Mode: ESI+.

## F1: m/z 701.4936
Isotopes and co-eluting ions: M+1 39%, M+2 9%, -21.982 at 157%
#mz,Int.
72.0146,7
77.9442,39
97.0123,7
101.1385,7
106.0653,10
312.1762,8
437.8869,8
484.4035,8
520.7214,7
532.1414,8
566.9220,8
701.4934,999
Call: Best ion formula, uncertain: C36H66N6NaO6+. This ion alone may not settle the call. Elutes at 3.2 min. Energy setting: 60.

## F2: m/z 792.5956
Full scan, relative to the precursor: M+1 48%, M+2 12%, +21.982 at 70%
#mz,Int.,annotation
55.0552,60,C4H7+
69.0708,282,C5H9+
79.0551,182,C6H7+
96.0815,439,C6H10N+
113.1077,131,C6H13N2+
114.0919,999,C6H12NO+
209.1655,147,C12H21N2O+
228.1591,52,
322.2490,50,
341.2440,38,
435.3322,45,C19H43N6O5+
548.4176,39,
774.5841,48,
792.5985,69,precursor
Call: Best ion formula, uncertain: C42H78N7O7+. Confidence 0.54. Elutes at 3.3 min. Energy setting: 60.
Ranked candidates for C42H77N7O7 [M+H]+: O=C1CCCCCNC(=O)CCCCCNC(=O)CCCCCNC(=O)CCCCCNC(=O)CCCCCNC(=O)CCCCCNC(=O)CCCCCN1, p=0.38 | not listed, p=0.62

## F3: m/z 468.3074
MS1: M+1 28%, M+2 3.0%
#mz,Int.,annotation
55.0552,89,C4H7+
56.0504,64,C3H6N+
67.0551,68,C5H7+
68.0504,30,
69.0706,29,
79.0550,45,C6H7+
81.0707,46,C6H9+
82.0532,33,
83.0611,298,C4H7N2+
93.0454,199,C5H5N2+
95.0611,109,C5H7N2+
110.0718,999,C5H8N3+
156.0770,382,C6H10N3O2+
468.3071,145,precursor
Call: Best ion formula, uncertain: C24H42N3O6+. Class: Carboxylic acids and derivatives. Confidence 0.76. Elutes at 3.3 min. Energy setting: 60.

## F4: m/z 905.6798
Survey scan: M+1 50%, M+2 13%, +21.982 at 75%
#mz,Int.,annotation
69.0707,247,C5H9+
79.0550,170,C6H7+
96.0814,415,C6H10N+
97.0655,35,
113.1078,145,C6H13N2+
114.0918,999,C6H12NO+
209.1651,150,C12H21N2O+
227.1754,42,
228.1598,50,C12H22NO3+
322.2489,65,
435.3321,49,C19H43N6O5+
548.4164,38,
887.6703,61,
905.6802,90,precursor
Call: [2M+H]+ of C24H44N4O4, probably O=C1CCCCCNC(=O)CCCCCNC(=O)CCCCCNC(=O)CCCCCN1. This ion alone may not settle the call. Confidence 0.70. Elutes at 3.3 min. Energy setting: 60.

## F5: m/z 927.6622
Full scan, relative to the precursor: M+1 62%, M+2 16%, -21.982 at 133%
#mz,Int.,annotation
70.0656,10,C4H8N+
103.0674,18,
103.0746,49,
266.9924,11,
282.7866,11,
323.8104,9,
402.2788,11,C26H37NNaO+
871.3063,11,
927.6619,999,precursor
Call: [2M+Na]+ of C24H44N4O4; best candidate, uncertain: O=C1CCCCCNC(=O)CCCCCNC(=O)CCCCCNC(=O)CCCCCN1. This ion alone may not settle the call. Confidence 0.58. Elutes at 3.3 min. Energy setting: 60.

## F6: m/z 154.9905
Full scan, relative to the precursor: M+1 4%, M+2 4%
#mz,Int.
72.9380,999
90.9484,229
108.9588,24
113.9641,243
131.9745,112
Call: Reads as inorganic or metal-containing ion. Confidence 0.80. Elutes at 3.3 min. Energy setting: 60.

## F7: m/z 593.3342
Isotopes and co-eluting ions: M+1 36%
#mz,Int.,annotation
55.0552,878,C4H7+
79.0550,443,C6H7+
81.0706,745,C6H9+
124.0760,459,C7H10NO+
152.0708,403,C8H10NO2+
166.0865,433,C9H12NO2+
198.1152,395,
211.1230,725,
212.1307,364,
225.1389,615,C15H17N2+
285.1597,416,
345.1809,727,
468.2496,999,
470.2661,354,C26H36N3O5+
Call: Best ion formula, uncertain: C33H45N4O6+. Class: Tetrapyrroles and derivatives. Confidence 0.54. Elutes at 3.3 min. Energy setting: 60.
Ranked candidates for C33H44N4O6 [M+H]+: CCC1=C(C)C(Cc2[nH]c(C=C3N=C(CC4NC(=O)C(C)C4CC)C(C)=C3CCC(=O)O)c(CCC(=O)O)c2C)NC1=O (in silico), p=0.14 | not listed, p=0.86

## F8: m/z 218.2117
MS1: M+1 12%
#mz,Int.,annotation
57.0708,342,C4H9+
70.0660,563,C4H8N+
71.0864,115,C5H11+
88.0764,454,C4H10NO+
91.0548,34,
102.0919,110,C5H12NO+
106.0868,167,C4H12NO2+
115.0546,170,
131.0494,52,
132.0572,34,
160.0521,112,
175.0758,73,
200.2011,78,C12H26NO+ loss of H2O
218.2117,999,precursor
Call: [M+H]+ of C12H27NO2; best candidate, uncertain: 2-[2-hydroxyethyl(octyl)amino]ethanol, CCCCCCCCN(CCO)CCO. Class: Organonitrogen compounds. Confidence 0.57. Elutes at 3.4 min. Energy setting: 60.
Ranked candidates: 2-[2-hydroxyethyl(octyl)amino]ethanol, CCCCCCCCN(CCO)CCO as [M+H]+, p=0.57 | Dodecanoic acid, CCCCCCCCCCCC(=O)O as [M+NH4]+, p=0.07 | not listed, p=0.36

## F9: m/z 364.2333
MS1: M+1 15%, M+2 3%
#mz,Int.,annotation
55.0552,41,C4H7+
56.0504,203,C3H6N+
58.0660,64,C3H8N+
59.0501,72,C3H7O+
70.0660,139,C4H8N+
79.0550,90,C6H7+
81.0708,86,C6H9+
87.0447,58,C4H7O2+
98.0971,999,C6H12N+
144.1022,150,C7H14NO2+
156.1382,71,C9H18NO+
202.1441,615,C10H20NO3+
260.1863,129,C13H26NO4+
364.2334,243,precursor
Call: C17H34NO7+; most likely C17H33NO7 as [M+H]+. No structure assigned. Class: Carboxylic acids and derivatives. Confidence 0.82. Elutes at 3.4 min. Energy setting: 60.

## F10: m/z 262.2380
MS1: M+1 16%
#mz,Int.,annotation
57.0708,171,C4H9+
58.0660,50,C3H8N+
67.0550,17,
68.0501,16,
70.0660,356,C4H8N+
71.0865,60,C5H11+
79.0549,16,
84.0814,14,
88.0765,242,C4H10NO+
91.0550,32,C7H7+
102.0919,155,C5H12NO+
200.2012,567,C12H26NO+ loss of C2H6O2
244.2270,48,
262.2379,999,precursor
Call: [M+H]+ of C14H31NO3; best candidate, uncertain: 2-[2-(2-hydroxyethoxy)ethyl-octylamino]ethanol, CCCCCCCCN(CCO)CCOCCO. Class: Organonitrogen compounds. Confidence 0.69. Elutes at 3.4 min. Energy setting: 60.
Ranked candidates for C14H31NO3 [M+H]+: 2-[2-(2-hydroxyethoxy)ethyl-octylamino]ethanol, CCCCCCCCN(CCO)CCOCCO, p=0.69 | not listed, p=0.31

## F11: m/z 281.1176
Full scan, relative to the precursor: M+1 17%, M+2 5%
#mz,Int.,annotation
53.0395,74,C4H5+
79.0550,249,C6H7+
91.0549,132,C7H7+
95.0498,209,C6H7O+
103.0546,65,C8H7+
105.0704,167,C8H9+
107.0496,999,C7H7O+
115.0546,96,C9H7+
133.0652,209,C9H9O+
145.0650,220,C10H9O+
161.0599,303,C10H9O2+
187.0757,109,C12H11O2+ loss of C6H6O
263.1066,135,
281.1173,399,precursor
Call: C18H17O3+; most likely C18H16O3 as [M+H]+. No structure assigned. Confidence 0.83. Elutes at 3.5 min. Energy setting: 60.

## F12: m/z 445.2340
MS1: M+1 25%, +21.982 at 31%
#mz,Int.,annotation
72.0816,458,C4H10N+
91.0550,29,
94.0420,64,
122.0366,107,C7H6O2+•
137.0600,999,C8H9O2+
179.0704,66,C10H11O3+
250.1439,305,
267.1705,243,
Call: [M+H]+ of C24H32N2O6; best candidate, uncertain: JBIR-94, COc1cc(CCC(=O)NCCCCNC(=O)CCc2ccc(O)c(OC)c2)ccc1O. Class: Phenols. Confidence 0.67. Elutes at 3.5 min. Energy setting: 60.
Ranked candidates for C24H32N2O6 [M+H]+: JBIR-94, COc1cc(CCC(=O)NCCCCNC(=O)CCc2ccc(O)c(OC)c2)ccc1O, p=0.67 | not listed, p=0.33

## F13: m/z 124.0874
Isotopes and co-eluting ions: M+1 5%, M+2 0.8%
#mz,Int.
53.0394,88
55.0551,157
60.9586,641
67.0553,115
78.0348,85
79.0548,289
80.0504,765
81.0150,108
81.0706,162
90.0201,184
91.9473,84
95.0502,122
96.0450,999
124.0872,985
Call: Composition C6H10N3+; not identified further. A better scan would help confirm this. Elutes at 3.5 min. Energy setting: 60.

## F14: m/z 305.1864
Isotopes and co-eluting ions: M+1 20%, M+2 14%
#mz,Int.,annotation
55.0552,156,C4H7+
67.0551,306,C5H7+
79.0550,90,C6H7+
93.0704,83,C7H9+
95.0862,198,C7H11+
108.0812,341,C7H10N+
120.0812,431,C8H10N+
121.0890,307,C8H11N+•
124.0760,239,C7H10NO+
138.0915,287,C8H12NO+
162.0916,84,C10H12NO+
166.0864,202,C9H12NO2+
180.1021,999,C10H14NO2+
245.1648,125,
Call: Best ion formula, uncertain: C17H25N2O3+. Confidence 0.66. Elutes at 3.5 min. Energy setting: 60.

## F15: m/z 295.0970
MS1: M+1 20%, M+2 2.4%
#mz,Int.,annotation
67.0551,409,C5H7+
79.0550,390,C6H7+
91.0548,388,C7H7+
93.0705,299,C7H9+
107.0496,781,C7H7O+
178.0780,414,C14H10+•
179.0857,424,C14H11+
207.0805,410,
210.0675,392,
221.0963,501,
225.0911,545,
249.0909,668,
267.1017,874,
295.0965,999,precursor
Call: Composition C18H15O4+; not identified further. Confidence 1.00. Elutes at 3.5 min. Energy setting: 60.

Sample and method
Organism: Rattus norvegicus
MS platform: Thermo Q Exactive Orbitrap
Material: feces
Treatment: normal saline (CCl4 model control)
Health: CCl4-induced liver fibrosis
Time: 2 weeks
Sample: chromatography: Reversed phase; ACQUITY UPLC HSS T3 (100 x 2.1mm, 1.8um); sample source: normal saline
Title: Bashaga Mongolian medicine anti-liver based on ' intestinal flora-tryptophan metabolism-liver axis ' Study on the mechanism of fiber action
